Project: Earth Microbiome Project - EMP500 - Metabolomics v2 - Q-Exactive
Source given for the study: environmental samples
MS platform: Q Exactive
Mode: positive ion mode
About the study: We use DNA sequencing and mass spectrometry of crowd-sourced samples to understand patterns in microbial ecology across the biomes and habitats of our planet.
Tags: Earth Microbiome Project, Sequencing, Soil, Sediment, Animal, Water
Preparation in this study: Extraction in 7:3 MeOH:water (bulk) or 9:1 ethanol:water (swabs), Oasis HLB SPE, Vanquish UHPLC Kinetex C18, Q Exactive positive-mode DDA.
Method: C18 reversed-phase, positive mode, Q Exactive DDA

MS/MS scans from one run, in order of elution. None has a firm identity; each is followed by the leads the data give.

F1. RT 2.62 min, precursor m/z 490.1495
55.9083 : 0.03 / 59.9204 : 0.03 / 91.0538 : 0.06 [C7H7+] / 119.0490 : 0.09 [C8H7O+] / 136.0755 : 1.00 [C8H10NO+] / 162.0542 : 0.04 / 183.1130 : 0.04 / 211.8183 : 0.04 / 223.0754 : 0.11 [C15H11O2+] / 249.0555 : 0.04 / 251.0707 : 0.31 [C16H11O3+] / 276.9780 : 0.04 / 277.0491 : 0.09 [C17H9O4+] / 283.0966 : 0.14 [C17H15O4+] / 309.0754 : 0.91 [C18H13O5+] / 309.1087 : 0.07 / 327.0863 : 0.12 [C18H15O6+] / 472.1396 : 0.13 [C27H22NO7+ loss of H2O]
Result: Tentative composition C27H24NO8+. Class: Carboxylic acids and derivatives.

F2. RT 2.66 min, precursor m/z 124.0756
55.9349 : 0.22 / 63.9836 : 0.17 / 64.9277 : 0.24 / 69.0337 : 0.44 [C4H5O+ loss of C3H5N] / 96.0808 : 0.93 [C6H10N+ loss of CO] / 97.0075 : 0.34 / 124.0757 : 1.00 [C7H10NO+ precursor]
Result: The ion is C7H10NO+. A better scan would help confirm this.

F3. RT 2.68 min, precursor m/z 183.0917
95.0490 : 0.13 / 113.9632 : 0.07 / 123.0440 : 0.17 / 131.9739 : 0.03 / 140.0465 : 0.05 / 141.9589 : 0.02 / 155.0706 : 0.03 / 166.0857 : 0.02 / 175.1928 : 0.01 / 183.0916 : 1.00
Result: Tentative composition C12H11N2+. Another ion of the same compound would help confirm this.

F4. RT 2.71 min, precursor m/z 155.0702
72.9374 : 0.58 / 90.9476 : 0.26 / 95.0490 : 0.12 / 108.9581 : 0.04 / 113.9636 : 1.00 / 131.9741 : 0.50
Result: The ion is C8H11O3+. May be an in-source fragment. Much of the strong signal is not assigned to this ion.

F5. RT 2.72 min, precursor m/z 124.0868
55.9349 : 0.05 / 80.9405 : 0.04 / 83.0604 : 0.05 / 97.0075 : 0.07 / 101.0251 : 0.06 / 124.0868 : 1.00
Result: The ion is C6H10N3+. A better scan would help confirm this.

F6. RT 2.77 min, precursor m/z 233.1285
60.0448 : 0.03 / 118.0655 : 0.03 / 129.0697 : 0.06 [C10H9+] / 130.0650 : 0.96 [C9H8N+] / 132.0809 : 0.04 / 156.0807 : 1.00 [C11H10N+ loss of C2H7NO2] / 172.0753 : 0.03 / 173.1067 : 0.03 / 174.0912 : 0.38 [C11H12NO+ loss of C2H5NO] / 191.1179 : 0.02 / 215.1180 : 0.08 [C13H15N2O+ loss of H2O] / 233.1297 : 0.07 [C13H17N2O2+ precursor]
Result: Tentatively N-acetyl-l-tryptophanol, CC(=O)NC(CO)Cc1c[nH]c2ccccc12 (C13H16N2O2, [M+H]+). Class: Indoles and derivatives.
Ranked candidates for C13H16N2O2 [M+H]+: N-acetyl-l-tryptophanol, CC(=O)NC(CO)Cc1c[nH]c2ccccc12 (62%); not listed (38%)

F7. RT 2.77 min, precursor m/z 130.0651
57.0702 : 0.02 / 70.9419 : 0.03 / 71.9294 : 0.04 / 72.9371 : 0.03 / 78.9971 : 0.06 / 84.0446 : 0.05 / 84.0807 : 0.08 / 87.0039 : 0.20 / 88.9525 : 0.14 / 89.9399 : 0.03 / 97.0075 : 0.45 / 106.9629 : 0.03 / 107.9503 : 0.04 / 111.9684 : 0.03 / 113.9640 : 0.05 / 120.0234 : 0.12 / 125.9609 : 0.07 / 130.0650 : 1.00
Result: Tentative composition C9H8N+. May be an in-source fragment.

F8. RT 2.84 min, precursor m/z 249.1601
79.0545 : 0.05 [C6H7+] / 84.0442 : 0.02 / 86.0602 : 0.16 [C4H8NO+] / 96.0806 : 0.02 / 98.0599 : 0.12 [C5H8NO+] / 136.1116 : 0.03 / 163.1533 : 0.02 / 164.1071 : 1.00 [C10H14NO+ loss of C4H7NO] / 179.8289 : 0.02 / 186.2278 : 0.02 / 215.9309 : 0.02 / 249.1605 : 0.07 [C14H21N2O2+ precursor]
Result: C14H21N2O2+; most likely C14H20N2O2 as [M+H]+. No structure assigned.

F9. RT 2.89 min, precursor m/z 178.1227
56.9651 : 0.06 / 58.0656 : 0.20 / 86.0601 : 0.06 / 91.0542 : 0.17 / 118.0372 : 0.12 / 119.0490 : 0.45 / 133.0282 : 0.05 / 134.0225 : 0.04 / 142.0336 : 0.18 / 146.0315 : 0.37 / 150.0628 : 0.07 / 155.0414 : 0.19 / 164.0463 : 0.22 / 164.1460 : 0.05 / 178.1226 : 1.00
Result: The ion is C11H16NO+. A better scan would help confirm this.

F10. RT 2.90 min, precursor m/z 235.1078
145.0758 : 0.02 / 147.0916 : 0.14 [C9H11N2+ loss of C3H4O3] / 161.1073 : 0.04 [C10H13N2+ loss of C2H2O3] / 173.0708 : 0.04 [C10H9N2O+ loss of C2H6O2] / 189.1021 : 0.14 [C11H13N2O+ loss of CH2O2] / 191.0813 : 0.59 [C10H11N2O2+ loss of C2H4O] / 217.0972 : 0.79 [C12H13N2O2+ loss of H2O] / 235.1077 : 1.00 [C12H15N2O3+ precursor]
Result: Tentatively 4-(2-hydroxyethyl)-6,7-dimethyl-1H-quinoxaline-2,3-dione, Cc1cc2[nH]c(=O)c(=O)n(CCO)c2cc1C (C12H14N2O3, [M+H]+).
Ranked candidates for C12H14N2O3 [M+H]+: 4-(2-hydroxyethyl)-6,7-dimethyl-1H-quinoxaline-2,3-dione, Cc1cc2[nH]c(=O)c(=O)n(CCO)c2cc1C (56%); not listed (44%)

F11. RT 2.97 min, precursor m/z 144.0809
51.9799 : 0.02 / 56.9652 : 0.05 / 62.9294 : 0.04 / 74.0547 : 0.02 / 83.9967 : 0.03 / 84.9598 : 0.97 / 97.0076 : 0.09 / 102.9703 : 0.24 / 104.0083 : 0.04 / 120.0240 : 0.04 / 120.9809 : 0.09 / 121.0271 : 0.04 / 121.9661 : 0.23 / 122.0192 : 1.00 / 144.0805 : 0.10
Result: Tentative composition C10H10N+. May be an in-source fragment. Much of the strong signal is not assigned to this ion.

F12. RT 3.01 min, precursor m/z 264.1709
122.0715 : 0.10 [C6H8N3+] / 123.0791 : 0.13 [C6H9N3+•] / 186.7956 : 0.05 / 246.1595 : 0.10 [C14H20N3O+ loss of H2O] / 264.1703 : 1.00 [C14H22N3O2+ precursor]
Result: Tentative composition C14H22N3O2+.

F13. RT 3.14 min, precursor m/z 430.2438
81.0700 : 0.09 [C6H9+] / 84.0808 : 0.07 [C5H10N+ tetrahydropyridinium (piperidine type)] / 99.0440 : 0.06 [C5H7O2+] / 102.0912 : 0.08 [C5H12NO+] / 115.0389 : 0.12 [C5H7O3+ from *C(=O)CCC(=O)OC] / 123.1168 : 0.27 [C9H15+] / 159.0651 : 0.24 [C7H11O4+ from *CCOC(=O)CCC(=O)OC] / 176.0916 : 0.04 / 216.1230 : 1.00 [C10H18NO4+] / 242.1391 : 0.04 / 430.2438 : 0.23 [C21H36NO8+ precursor]
Result: [M+H]+ of C21H35NO8, probably COC(=O)CCC(=O)OCCN1C(C)(C)CC(OC(=O)CCC(=O)OC)CC1(C)C. Class: Carboxylic acids and derivatives.
Ranked candidates for C21H35NO8 [M+H]+: COC(=O)CCC(=O)OCCN1C(C)(C)CC(OC(=O)CCC(=O)OC)CC1(C)C (78%); not listed (22%)

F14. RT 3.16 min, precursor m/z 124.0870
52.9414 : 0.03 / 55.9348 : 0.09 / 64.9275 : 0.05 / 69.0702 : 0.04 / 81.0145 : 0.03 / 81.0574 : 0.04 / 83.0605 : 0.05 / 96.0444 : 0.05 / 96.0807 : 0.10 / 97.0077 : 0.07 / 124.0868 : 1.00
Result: The ion is C6H10N3+. A better scan would help confirm this.

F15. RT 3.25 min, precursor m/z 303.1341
243.1125 : 0.28 [C14H15N2O2+ loss of C2H4O2] / 257.1275 : 0.38 [C15H17N2O2+ loss of CH2O2] / 280.0708 : 0.19 / 285.1234 : 1.00 [C16H17N2O3+ loss of H2O]
Result: C16H19N2O4+; most likely C16H18N2O4 as [M+H]+. No structure assigned.

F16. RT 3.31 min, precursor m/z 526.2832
85.0906 : 0.04 / 183.9330 : 0.05 / 195.9250 : 0.05 / 428.3154 : 1.00 [C27H42NO3+ loss of H2O4S] / 446.3265 : 0.12 [C27H44NO4+ loss of SO3] / 526.2852 : 0.58 [C27H44NO7S+ precursor]
Result: Tentative composition C27H44NO7S+. Class: Steroids and steroid derivatives.

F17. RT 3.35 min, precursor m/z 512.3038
50.8946 : 0.05 / 53.9250 : 0.05 / 152.9079 : 0.07 / 414.3354 : 0.14 [C27H44NO2+ loss of H2O4S] / 432.3473 : 1.00 [C27H46NO3+ loss of SO3] / 448.4702 : 0.07 / 465.4611 : 0.07 / 512.3055 : 0.36 [C27H46NO6S+ precursor]
Result: Tentative composition C27H46NO6S+. Class: Steroids and steroid derivatives.

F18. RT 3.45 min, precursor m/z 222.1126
63.9849 : 0.05 / 91.0543 : 0.82 [C7H7+ benzyl/tropylium] / 100.0296 : 0.06 / 104.0706 : 1.00 [C4H10NO2+ from *NCC(=O)OCC] / 113.1389 : 0.06 / 116.8924 : 0.07 / 120.0807 : 0.14 [C8H10N+] / 140.9803 : 0.07 / 176.0710 : 0.11 [C10H10NO2+ loss of C2H6O] / 181.1314 : 0.07 / 222.1123 : 0.18 [C12H16NO3+ precursor]
Result: [M+H]+ of C12H15NO3, probably ethyl 2-[(2-phenylacetyl)amino]acetate, CCOC(=O)CNC(=O)Cc1ccccc1. Class: Carboxylic acids and derivatives.
Ranked candidates for C12H15NO3 [M+H]+: ethyl 2-[(2-phenylacetyl)amino]acetate, CCOC(=O)CNC(=O)Cc1ccccc1 (71%); not listed (29%)

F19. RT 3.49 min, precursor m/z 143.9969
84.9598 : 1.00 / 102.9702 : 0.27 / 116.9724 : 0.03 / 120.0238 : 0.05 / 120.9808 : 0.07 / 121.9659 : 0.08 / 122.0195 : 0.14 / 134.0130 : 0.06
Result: Reads as inorganic or metal-containing ion.

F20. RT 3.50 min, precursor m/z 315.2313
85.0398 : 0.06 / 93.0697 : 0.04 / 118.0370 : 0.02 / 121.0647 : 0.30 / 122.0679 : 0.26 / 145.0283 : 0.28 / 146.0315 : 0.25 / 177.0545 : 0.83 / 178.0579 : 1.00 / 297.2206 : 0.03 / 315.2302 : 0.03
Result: The ion is C21H31O2+. A better scan would help confirm this. Much of the strong signal is not assigned to this ion.

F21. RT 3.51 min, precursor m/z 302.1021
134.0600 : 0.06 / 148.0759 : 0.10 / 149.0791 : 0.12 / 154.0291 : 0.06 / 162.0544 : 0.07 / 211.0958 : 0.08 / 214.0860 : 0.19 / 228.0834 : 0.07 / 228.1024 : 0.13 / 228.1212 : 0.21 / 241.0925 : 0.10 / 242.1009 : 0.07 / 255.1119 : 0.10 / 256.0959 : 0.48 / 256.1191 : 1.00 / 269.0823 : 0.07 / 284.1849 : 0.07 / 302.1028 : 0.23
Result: Tentative composition C16H16NO5+. Much of the strong signal is not assigned to this ion.

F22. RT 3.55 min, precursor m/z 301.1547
106.0648 : 0.04 / 124.0759 : 0.07 [C7H10NO+] / 135.0679 : 0.07 / 136.0759 : 0.03 / 148.0756 : 1.00 [C9H10NO+] / 149.0833 : 0.05 / 219.1501 : 0.05 [C13H19N2O+ loss of C4H2O2] / 226.0736 : 0.17 [C13H10N2O2+•] / 227.1176 : 0.06 [C14H15N2O+ loss of C3H6O2] / 229.0976 : 0.09 [C13H13N2O2+ loss of C4H8O] / 231.1486 : 0.04 / 240.0894 : 0.09 / 241.0974 : 0.53 [C14H13N2O2+ loss of C3H8O] / 255.1129 : 0.33 [C15H15N2O2+ loss of C2H6O] / 259.1431 : 0.06 [C15H19N2O2+ loss of C2H2O] / 273.1592 : 0.11 [C16H21N2O2+ loss of CO] / 283.1086 : 0.28 / 283.2014 : 0.10
Result: Tentative composition C17H21N2O3+.

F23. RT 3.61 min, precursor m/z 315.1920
85.0396 : 0.34 / 99.0553 : 0.05 / 105.0697 : 0.06 [C8H9+] / 107.0489 : 0.19 [C7H7O+] / 121.0647 : 0.04 / 123.0439 : 0.14 [C7H7O2+] / 133.0646 : 1.00 [C9H9O+] / 139.1116 : 0.07 [C9H15O+] / 145.0649 : 0.04 [C10H9O+] / 149.0595 : 0.13 [C9H9O2+] / 165.0541 : 0.09 [C9H9O3+] / 185.1169 : 0.07 [C10H17O3+] / 209.1162 : 0.05 [C12H17O3+] / 251.1397 : 0.10 / 279.1009 : 0.12 / 297.1122 : 0.19 / 297.1822 : 0.09 [C18H26NaO2+ loss of H2O] / 315.1936 : 0.25 [C18H28NaO3+ precursor]
Result: Tentative composition C18H28NaO3+. Another ion of the same compound would help confirm this.

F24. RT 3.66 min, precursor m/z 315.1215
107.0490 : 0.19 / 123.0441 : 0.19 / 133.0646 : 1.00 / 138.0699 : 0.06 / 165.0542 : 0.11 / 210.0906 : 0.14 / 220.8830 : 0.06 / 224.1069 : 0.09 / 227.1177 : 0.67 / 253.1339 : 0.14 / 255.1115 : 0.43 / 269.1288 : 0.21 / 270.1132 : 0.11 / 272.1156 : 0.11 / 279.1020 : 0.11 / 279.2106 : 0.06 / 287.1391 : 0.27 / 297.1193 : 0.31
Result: Neutral losses: HNCO to 272.1156. Fragments with one fitting formula: 123.0441 C7H7O2+, 107.0490 C7H7O+. Formula: undetermined. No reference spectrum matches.

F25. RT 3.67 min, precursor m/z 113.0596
55.0183 : 1.00 [C3H3O+ loss of C3H6O] / 70.0654 : 0.03 / 71.9294 : 0.06 / 71.9404 : 0.05 / 72.9373 : 0.41 / 90.9476 : 0.22 / 96.0806 : 0.08 / 108.9581 : 0.05 / 113.0597 : 0.14 [C6H9O2+ precursor]
Result: The ion is C6H9O2+. A better scan would help confirm this.
Ranked candidates for C6H10O3 [M+H-H2O]+: 2-hydroxypropyl prop-2-enoate, C=CC(=O)OCC(C)O (8%); 3-hydroxypropyl prop-2-enoate, C=CC(=O)OCCCO (3%); not listed (89%)
